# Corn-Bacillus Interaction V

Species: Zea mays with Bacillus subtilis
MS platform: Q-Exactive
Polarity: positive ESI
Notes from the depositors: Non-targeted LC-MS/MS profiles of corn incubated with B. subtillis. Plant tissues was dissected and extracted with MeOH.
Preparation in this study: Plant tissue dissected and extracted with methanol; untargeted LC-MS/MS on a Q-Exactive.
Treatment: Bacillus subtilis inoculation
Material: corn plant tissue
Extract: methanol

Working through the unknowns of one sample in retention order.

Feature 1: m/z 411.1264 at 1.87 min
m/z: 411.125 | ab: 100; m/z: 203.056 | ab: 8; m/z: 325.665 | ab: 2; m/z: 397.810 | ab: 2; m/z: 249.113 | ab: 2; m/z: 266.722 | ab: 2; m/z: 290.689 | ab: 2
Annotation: Ion formula probably C17H24NaO10+. This scan alone may not settle the call. (p = 0.76).
Peak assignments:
  m/z 411.125 C17H24NaO10+ (precursor)
  m/z 249.113 C14H17O4+ loss of C3H7NaO6
  m/z 203.056 C8H11O6+

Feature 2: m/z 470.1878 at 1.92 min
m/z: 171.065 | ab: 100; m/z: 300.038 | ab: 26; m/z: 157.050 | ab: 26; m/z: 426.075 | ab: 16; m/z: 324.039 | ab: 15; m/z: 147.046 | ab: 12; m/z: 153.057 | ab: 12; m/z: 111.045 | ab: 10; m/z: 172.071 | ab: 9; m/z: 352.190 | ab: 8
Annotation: Ion C18H32NO13+, likely [M+NH4]+ of C18H28O13; structure open. (p = 0.86).
Peak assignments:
  m/z 171.065 C8H11O4+
  m/z 157.050 C7H9O4+
  m/z 153.057 C11H7N+•
  m/z 111.045 C6H7O2+

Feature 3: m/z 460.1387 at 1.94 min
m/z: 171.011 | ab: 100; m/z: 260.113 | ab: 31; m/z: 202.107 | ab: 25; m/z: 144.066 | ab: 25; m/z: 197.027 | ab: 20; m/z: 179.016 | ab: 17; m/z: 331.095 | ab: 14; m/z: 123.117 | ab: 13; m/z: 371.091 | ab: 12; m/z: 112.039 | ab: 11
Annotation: Neutral losses: C5H7NO3 to 331.095. By mass alone: 144.066 C6H10NO3+, 123.117 C9H15+, 112.039 C5H6NO2+. Candidate ion formulas, none certain: C18H26N3O9S+ 0.20. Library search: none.
